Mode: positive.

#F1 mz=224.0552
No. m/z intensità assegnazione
1 84.0809 29
2 87.0440 24
3 101.0597 22
4 112.0505 211
5 114.0662 30
6 122.0600 32
7 123.0916 40
8 134.0600 25
9 149.1074 25
10 162.0550 999 C9H8NO2+ (loss of CH2O3)
11 163.0581 40
12 164.0819 82
13 202.0385 25
14 205.0972 37
15 206.0919 331
Call: C10H10NO5+; most likely C10H9NO5 as [M+H]+. No structure assigned. This scan alone may not settle the call. (p = 0.88). It comes off at 31 s.
Candidates for C10H9NO5 [M+H]+, with the chance of each: 36% 2,3-dihydro-3,5-dihydroxy-2-oxo-3-indoleacetic acid, O=C(O)CC1(O)C(=O)Nc2ccc(O)cc21; 4% CC1(OC(=O)O)CC2=CC(=O)C(=O)C=C2N1; 3% 4,6-dihydroxy-2-oxo-1,3-dihydroquinoline-4-carboxylic acid, O=C1CC(O)(C(=O)O)c2cc(O)ccc2N1; 57% not listed

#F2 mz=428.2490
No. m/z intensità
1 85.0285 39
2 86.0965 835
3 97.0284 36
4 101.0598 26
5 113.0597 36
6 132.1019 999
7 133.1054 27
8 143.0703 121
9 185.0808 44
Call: Candidate ion formulas, none certain: C18H38NO10+ 0.86. Assuming C18H38NO10+: fragments: 185.0808 C9H13O4+, 143.0703 C7H11O3+. It comes off at 25 s.

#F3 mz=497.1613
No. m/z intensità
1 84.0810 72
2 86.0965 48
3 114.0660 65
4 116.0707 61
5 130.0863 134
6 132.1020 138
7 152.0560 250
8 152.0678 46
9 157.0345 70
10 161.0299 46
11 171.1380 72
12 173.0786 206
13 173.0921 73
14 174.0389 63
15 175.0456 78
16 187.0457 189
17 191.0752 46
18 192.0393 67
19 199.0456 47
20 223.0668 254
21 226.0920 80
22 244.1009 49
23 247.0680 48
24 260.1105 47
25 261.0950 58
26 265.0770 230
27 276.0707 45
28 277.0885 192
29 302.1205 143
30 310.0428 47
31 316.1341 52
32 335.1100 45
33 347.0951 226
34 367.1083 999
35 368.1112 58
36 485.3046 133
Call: Low-mass fragments fit 173.0921 C7H13N2O3+, 171.1380 C10H19O2+, 132.1020 C6H14NO2+, 130.0863 C6H12NO2+, 116.0707 C5H10NO2+, 114.0660 C4H8N3O+, 84.0810 C5H10N+. It comes off at 20 s.

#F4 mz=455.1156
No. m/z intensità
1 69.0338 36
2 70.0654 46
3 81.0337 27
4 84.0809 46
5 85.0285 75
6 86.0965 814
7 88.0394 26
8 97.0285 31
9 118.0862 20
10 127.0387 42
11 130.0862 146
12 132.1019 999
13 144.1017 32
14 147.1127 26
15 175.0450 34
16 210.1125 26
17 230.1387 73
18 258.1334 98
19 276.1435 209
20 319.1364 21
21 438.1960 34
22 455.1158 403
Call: Candidate ion formulas, none certain: C14H24N4O11P+ 0.13. Low-mass fragments fit 132.1019 C6H14NO2+, 130.0862 C6H12NO2+, 86.0965 C5H12N+, 85.0285 C4H5O2+. Commonly read as 86.0965 (leucine or isoleucine immonium), though other structures fit. It comes off at 20 s.

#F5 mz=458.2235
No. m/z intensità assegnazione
1 59.0496 78 C3H7O+
2 60.0448 62 C2H6NO+
3 69.0338 77 C4H5O+
4 81.0336 79 C5H5O+
5 83.0492 35
6 84.0445 41 C4H6NO+
7 85.0285 558 C4H5O2+
8 86.0965 86 C5H12N+
9 87.0441 103 C4H7O2+
10 89.0597 84 C4H9O2+
11 96.0444 111 C5H6NO+
12 97.0284 526 C5H5O2+
13 98.0600 41 C5H8NO+
14 99.0441 61 C5H7O2+
15 101.0597 135 C5H9O2+
16 103.0390 73 C4H7O3+
17 109.0285 46 C6H5O2+
18 111.0441 36
19 113.0597 318 C6H9O2+
20 115.0390 53 C5H7O3+
21 126.0551 112 C6H8NO2+
22 127.0390 207 C6H7O3+
23 132.1019 71 C6H14NO2+
24 133.0859 59
25 139.0755 44 C8H11O2+
26 143.0703 508 C7H11O3+
27 144.0655 412 C6H10NO3+
28 145.0496 105 C6H9O4+
29 155.0702 92 C8H11O3+
30 159.1493 34
31 161.0812 36
32 162.0761 999 C6H12NO4+
33 180.0866 197 C6H14NO5+
34 185.0809 182 C9H13O4+
35 203.0914 52 C9H15O5+
36 277.1474 49
Call: Ion formula probably C18H36NO12+. (p = 0.81). It comes off at 25 s.

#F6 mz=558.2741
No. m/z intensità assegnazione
1 59.0495 35
2 69.0338 45 C4H5O+
3 72.0810 130 C4H10N+
4 81.0336 33
5 84.0809 50 C5H10N+
6 85.0285 216 C4H5O2+
7 87.0440 43 C4H7O2+
8 97.0284 201 C5H5O2+
9 99.0440 41 C5H7O2+
10 101.0597 41 C5H9O2+
11 102.0912 28
12 103.0389 30
13 113.0597 135 C6H9O2+
14 118.0862 158 C5H12NO2+
15 127.0389 67 C6H7O3+
16 130.0862 114 C6H12NO2+
17 143.0578 29
18 143.0700 166 C7H11O3+
19 150.0914 62 C9H12NO+
20 155.0703 49 C8H11O3+
21 180.1024 20
22 185.0810 69 C9H13O4+
23 196.0967 156 C10H14NO3+
24 198.1124 93 C10H16NO3+
25 216.1232 371 C10H18NO4+
26 226.1076 49 C11H16NO4+
27 234.1336 170 C10H20NO5+
28 244.1178 502 C11H18NO5+
29 245.1211 28
30 262.1282 999 C11H20NO6+
31 263.1316 44
32 320.1701 51 C14H26NO7+
33 335.1017 27
Call: C23H44NO14+; most likely C23H43NO14 as [M+H]+. No structure assigned. (p = 0.90). It comes off at 30 s.

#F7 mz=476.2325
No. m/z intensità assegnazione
1 57.0339 25
2 59.0496 84 C3H7O+
3 69.0337 26
4 81.0337 74 C5H5O+
5 83.0491 40
6 85.0285 391 C4H5O2+
7 87.0441 165 C4H7O2+
8 89.0599 31
9 97.0284 486 C5H5O2+
10 99.0441 66 C5H7O2+
11 101.0597 158 C5H9O2+
12 103.0389 82 C4H7O3+
13 109.0284 33
14 111.0441 56 C6H7O2+
15 113.0597 580 C6H9O2+
16 114.0664 29
17 117.0545 47 C5H9O3+
18 120.0810 49
19 127.0391 76 C6H7O3+
20 127.0752 45 C7H11O2+
21 129.0544 32
22 133.0857 24
23 139.0754 54 C8H11O2+
24 140.0818 41
25 143.0703 999 C7H11O3+
26 144.0741 37
27 155.0702 176 C8H11O3+
28 161.0809 99 C7H13O4+
29 166.0865 42 C9H12NO2+
30 167.0703 69 C9H11O3+
31 173.0810 23
32 185.0809 406 C9H13O4+
33 203.0913 130 C9H15O5+
34 243.1232 33
35 254.0432 30
36 447.3463 29
Call: C18H38NO13+; most likely C18H34O13 as [M+NH4]+. No structure assigned. (p = 0.88). It comes off at 28 s.

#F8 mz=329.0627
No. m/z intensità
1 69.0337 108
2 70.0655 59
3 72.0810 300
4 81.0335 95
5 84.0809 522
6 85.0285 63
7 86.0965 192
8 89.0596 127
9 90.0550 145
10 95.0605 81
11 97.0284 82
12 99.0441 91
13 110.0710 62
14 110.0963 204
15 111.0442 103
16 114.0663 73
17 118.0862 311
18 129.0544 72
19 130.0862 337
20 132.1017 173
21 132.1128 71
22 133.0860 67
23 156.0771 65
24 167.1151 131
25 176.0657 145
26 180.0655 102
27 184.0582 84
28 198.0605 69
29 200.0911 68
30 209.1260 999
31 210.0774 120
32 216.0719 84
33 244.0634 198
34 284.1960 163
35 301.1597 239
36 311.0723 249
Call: Low-mass fragments fit 132.1017 C6H14NO2+, 130.0862 C6H12NO2+, 129.0544 C6H9O3+, 118.0862 C5H12NO2+, 114.0663 C4H8N3O+, 111.0442 C6H7O2+, 110.0963 C7H12N+, 110.0710 C5H8N3+, 99.0441 C5H7O2+, 97.0284 C5H5O2+, 95.0605 C5H7N2+, 90.0550 C3H8NO2+, 89.0596 C4H9O2+, 86.0965 C5H12N+, 85.0285 C4H5O2+, 84.0809 C5H10N+, 81.0335 C5H5O+, 72.0810 C4H10N+, 70.0655 C4H8N+, 69.0337 C4H5O+. Commonly read as 86.0965 (leucine or isoleucine immonium), 84.0809 (lysine or pipecolate immonium), though other structures fit. It comes off at 20 s.

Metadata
Organism or sample type: Homo sapiens
Instrument: Q Exactive
Study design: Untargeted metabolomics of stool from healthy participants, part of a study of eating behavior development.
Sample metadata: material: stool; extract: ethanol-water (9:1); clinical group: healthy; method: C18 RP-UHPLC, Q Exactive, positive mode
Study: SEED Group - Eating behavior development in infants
Tags: Metabolomics
Accession: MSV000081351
